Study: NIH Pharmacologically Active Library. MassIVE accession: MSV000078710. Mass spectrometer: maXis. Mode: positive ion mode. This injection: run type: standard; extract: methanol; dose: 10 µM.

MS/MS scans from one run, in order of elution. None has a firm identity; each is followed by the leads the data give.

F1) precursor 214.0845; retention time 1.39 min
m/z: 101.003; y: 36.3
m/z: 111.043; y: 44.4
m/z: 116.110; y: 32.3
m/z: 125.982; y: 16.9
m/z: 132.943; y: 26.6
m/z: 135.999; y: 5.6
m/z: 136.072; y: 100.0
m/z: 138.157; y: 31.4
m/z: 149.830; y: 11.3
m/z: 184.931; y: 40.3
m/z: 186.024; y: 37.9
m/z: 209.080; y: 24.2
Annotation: Tentative composition C11H13NNaO2+. This ion alone may not settle the call. Much of the strong signal is not assigned to this ion.

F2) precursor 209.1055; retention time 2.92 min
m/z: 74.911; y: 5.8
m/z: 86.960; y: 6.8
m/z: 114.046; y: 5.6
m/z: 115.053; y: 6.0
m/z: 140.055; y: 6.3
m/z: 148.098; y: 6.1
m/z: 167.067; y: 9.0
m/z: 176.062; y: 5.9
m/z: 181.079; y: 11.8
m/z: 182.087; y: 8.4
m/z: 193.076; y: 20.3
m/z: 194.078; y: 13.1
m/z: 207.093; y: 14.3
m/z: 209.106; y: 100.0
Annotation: [M+H]+ of C14H12N2; best candidate, uncertain: Neocuproine, Cc1ccc2ccc3ccc(C)nc3c2n1.

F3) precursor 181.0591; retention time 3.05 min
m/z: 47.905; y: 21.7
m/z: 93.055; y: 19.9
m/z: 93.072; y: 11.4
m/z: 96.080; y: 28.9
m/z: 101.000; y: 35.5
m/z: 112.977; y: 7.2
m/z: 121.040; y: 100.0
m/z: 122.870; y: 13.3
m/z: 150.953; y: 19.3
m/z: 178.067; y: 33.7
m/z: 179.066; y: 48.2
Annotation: Tentative composition C8H9N2O3+. Much of the strong signal is not assigned to this ion.

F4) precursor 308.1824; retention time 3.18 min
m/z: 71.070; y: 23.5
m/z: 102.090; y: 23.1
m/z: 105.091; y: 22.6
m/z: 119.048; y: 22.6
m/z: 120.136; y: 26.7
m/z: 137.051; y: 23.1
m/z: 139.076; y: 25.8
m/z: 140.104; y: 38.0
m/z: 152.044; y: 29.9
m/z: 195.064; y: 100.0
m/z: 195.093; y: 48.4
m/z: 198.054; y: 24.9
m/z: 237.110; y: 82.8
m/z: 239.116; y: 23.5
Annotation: [M+H]+ of C17H25NO4; best candidate, uncertain: Buflomedil, COc1cc(OC)c(C(=O)CCCN2CCCC2)c(OC)c1.

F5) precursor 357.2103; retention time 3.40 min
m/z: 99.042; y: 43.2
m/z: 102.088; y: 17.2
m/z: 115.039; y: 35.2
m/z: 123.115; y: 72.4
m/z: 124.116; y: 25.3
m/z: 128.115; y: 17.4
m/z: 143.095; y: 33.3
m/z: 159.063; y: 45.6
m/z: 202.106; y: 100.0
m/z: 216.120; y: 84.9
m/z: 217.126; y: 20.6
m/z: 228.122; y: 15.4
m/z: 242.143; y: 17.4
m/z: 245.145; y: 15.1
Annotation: Reads as magnesium adduct ion (MgC17H34N2O2Cl+). Confidence 0.51.

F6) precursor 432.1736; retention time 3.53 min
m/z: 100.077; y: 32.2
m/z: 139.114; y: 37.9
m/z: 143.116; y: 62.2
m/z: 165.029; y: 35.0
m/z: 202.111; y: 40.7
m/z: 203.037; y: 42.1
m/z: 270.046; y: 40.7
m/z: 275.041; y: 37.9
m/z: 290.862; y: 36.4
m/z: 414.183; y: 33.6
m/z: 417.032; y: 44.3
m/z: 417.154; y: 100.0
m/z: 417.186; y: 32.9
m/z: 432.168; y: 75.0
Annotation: Tentative composition C23H27N3NaO2S+. This ion alone may not settle the call. Much of the strong signal is not assigned to this ion.

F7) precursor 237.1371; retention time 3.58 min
m/z: 95.082; y: 7.8
m/z: 101.950; y: 8.4
m/z: 120.952; y: 8.1
m/z: 156.201; y: 8.6
m/z: 170.047; y: 7.8
m/z: 180.078; y: 8.4
m/z: 182.078; y: 7.5
m/z: 194.091; y: 9.3
m/z: 196.102; y: 9.0
m/z: 221.105; y: 33.7; ann: C15H13N2+ (loss of CH4)
m/z: 222.113; y: 100.0
m/z: 223.118; y: 13.9
m/z: 233.111; y: 8.1
m/z: 237.136; y: 32.5; ann: C16H17N2+ (precursor)
Annotation: C16H17N2+; most likely C16H16N2 as [M+H]+. No structure assigned. This scan alone may not settle the call. Confidence 0.75.

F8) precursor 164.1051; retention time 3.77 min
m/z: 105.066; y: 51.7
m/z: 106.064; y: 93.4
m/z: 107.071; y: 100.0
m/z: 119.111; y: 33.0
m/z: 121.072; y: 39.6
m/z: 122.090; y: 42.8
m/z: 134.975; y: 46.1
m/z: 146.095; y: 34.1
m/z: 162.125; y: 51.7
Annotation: [M+H]+ of C10H13NO; best candidate, uncertain: N-(2,4-Dimethylphenyl)acetamide, CC(=O)Nc1ccc(C)cc1C. Much of the strong signal is not assigned to this ion.

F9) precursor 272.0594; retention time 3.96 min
m/z: 94.065; y: 19.7; ann: C6H8N+
m/z: 110.095; y: 28.9; ann: C7H12N+
m/z: 112.005; y: 21.2
m/z: 132.960; y: 69.0; ann: C5H3Cl2+
m/z: 134.957; y: 44.9
m/z: 146.973; y: 30.1
m/z: 160.954; y: 41.3; ann: C6H3Cl2O+
m/z: 162.953; y: 19.7
m/z: 168.033; y: 21.9; ann: C6H12Cl2N+
m/z: 174.970; y: 100.0; ann: C7H5Cl2O+ (loss of C6H11N)
m/z: 176.966; y: 35.6
m/z: 232.029; y: 18.4; ann: C10H12Cl2NO+ (loss of C3H4)
m/z: 234.026; y: 18.9
m/z: 272.061; y: 27.6; ann: C13H16Cl2NO+ (precursor)
Annotation: [M+H]+ of C13H15Cl2NO; best candidate, uncertain: Clorgiline, C#CCN(C)CCCOc1ccc(Cl)cc1Cl. Likely class: Benzene and substituted derivatives. Confidence 0.61.
Possible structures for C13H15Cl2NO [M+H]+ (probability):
  Clorgiline, C#CCN(C)CCCOc1ccc(Cl)cc1Cl: 61%
  none of these: 39%

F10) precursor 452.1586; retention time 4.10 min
m/z: 98.084; y: 16.2
m/z: 116.106; y: 16.7; ann: C6H14NO+
m/z: 117.860; y: 25.0
m/z: 141.100; y: 17.5
m/z: 143.117; y: 100.0; ann: C7H15N2O+
m/z: 144.119; y: 27.9
m/z: 191.036; y: 18.3
m/z: 199.066; y: 20.4
m/z: 204.074; y: 24.2
m/z: 386.294; y: 20.4
m/z: 405.207; y: 21.7
m/z: 412.144; y: 16.2
m/z: 419.841; y: 19.2
m/z: 452.155; y: 16.7; ann: C22H25F3N3O2S+ (precursor)
Annotation: [M+H]+ of C22H24F3N3O2S, probably O=C(CCN1CCN(CCO)CC1)N1c2ccccc2Sc2ccc(C(F)(F)F)cc21. Likely class: Benzothiazines. Confidence 0.83.
Possible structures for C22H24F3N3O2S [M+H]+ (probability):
  O=C(CCN1CCN(CCO)CC1)N1c2ccccc2Sc2ccc(C(F)(F)F)cc21: 83%
  none of these: 17%

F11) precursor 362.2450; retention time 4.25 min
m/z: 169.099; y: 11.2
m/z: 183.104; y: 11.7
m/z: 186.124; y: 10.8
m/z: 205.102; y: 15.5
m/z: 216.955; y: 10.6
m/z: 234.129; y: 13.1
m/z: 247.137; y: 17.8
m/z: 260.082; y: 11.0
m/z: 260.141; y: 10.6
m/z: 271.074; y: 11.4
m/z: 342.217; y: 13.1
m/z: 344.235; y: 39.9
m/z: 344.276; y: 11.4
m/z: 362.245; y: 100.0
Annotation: Tentative composition C25H32NO+. This scan alone may not settle the call.

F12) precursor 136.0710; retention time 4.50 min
m/z: 101.964; y: 13.1
m/z: 103.050; y: 39.4
m/z: 106.062; y: 100.0
m/z: 118.062; y: 36.4; ann: C3H8N3O2+ (loss of H2O)
Annotation: Tentative composition C3H10N3O3+. Confidence 0.86.

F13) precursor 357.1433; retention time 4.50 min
m/z: 99.104; y: 19.2
m/z: 161.049; y: 17.2
m/z: 179.086; y: 17.2; ann: C14H11+
m/z: 193.083; y: 16.0; ann: C7H17N2S2+
m/z: 202.108; y: 19.2
m/z: 209.045; y: 28.1; ann: C11H13S2+
m/z: 209.106; y: 16.9; ann: C14H13N2+
m/z: 210.048; y: 100.0
m/z: 211.053; y: 16.9
m/z: 224.064; y: 37.4
m/z: 246.150; y: 15.3
m/z: 257.043; y: 90.4; ann: C15H13S2+
m/z: 258.047; y: 28.1
m/z: 259.036; y: 22.7; ann: C13H11N2S2+ (loss of C7H14)
Annotation: [M+H]+ of C20H24N2S2; best candidate, uncertain: Methiothepin, CSc1ccc2c(c1)C(N1CCN(C)CC1)Cc1ccccc1S2. Likely class: Benzothiazepines. Confidence 0.61.
Possible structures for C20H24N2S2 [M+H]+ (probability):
  Methiothepin, CSc1ccc2c(c1)C(N1CCN(C)CC1)Cc1ccccc1S2: 61%
  CSc1ccc2c(c1)Sc1ccccc1CC2N1CCN(C)CC1: 5%
  CSc1cccc2c1Sc1ccccc1CC2N1CCN(C)CC1: 4%
  none of these: 30%

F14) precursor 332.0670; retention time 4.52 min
m/z: 95.061; y: 25.6; ann: C5H7N2+
m/z: 107.048; y: 17.6; ann: C7H7O+
m/z: 109.009; y: 18.7; ann: C6H5S+
m/z: 109.990; y: 16.8; ann: CH4NO3S+
m/z: 121.038; y: 100.0; ann: C6H5N2O+
m/z: 140.918; y: 17.2
m/z: 146.055; y: 26.3; ann: C4H8N3O3+
m/z: 152.999; y: 29.4
m/z: 164.078; y: 19.5
m/z: 166.092; y: 18.7
m/z: 201.043; y: 19.1
m/z: 203.046; y: 25.2
m/z: 210.018; y: 26.7
m/z: 267.182; y: 17.2
Annotation: [M+H]+ of C15H13N3O4S; best candidate, uncertain: Piroxicam, CN1C(C(=O)Nc2ccccn2)=C(O)c2ccccc2S1(=O)=O. Confidence 0.59.
Possible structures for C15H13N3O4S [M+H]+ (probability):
  Piroxicam, CN1C(C(=O)Nc2ccccn2)=C(O)c2ccccc2S1(=O)=O: 88%
  none of these: 12%

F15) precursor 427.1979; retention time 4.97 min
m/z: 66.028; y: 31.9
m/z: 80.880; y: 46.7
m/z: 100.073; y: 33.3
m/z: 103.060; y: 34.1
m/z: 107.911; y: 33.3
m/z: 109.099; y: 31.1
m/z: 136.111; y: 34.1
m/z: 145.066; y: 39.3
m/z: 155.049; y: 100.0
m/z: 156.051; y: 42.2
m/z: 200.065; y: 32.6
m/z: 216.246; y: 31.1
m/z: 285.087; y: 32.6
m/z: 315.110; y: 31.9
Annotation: [M+H]+ of C27H26N2O3; best candidate, uncertain: WIN 55,212-2, Cc1c(C(=O)c2cccc3ccccc23)c2cccc3c2n1C(CN1CCOCC1)CO3. Much of the strong signal is not assigned to this ion.
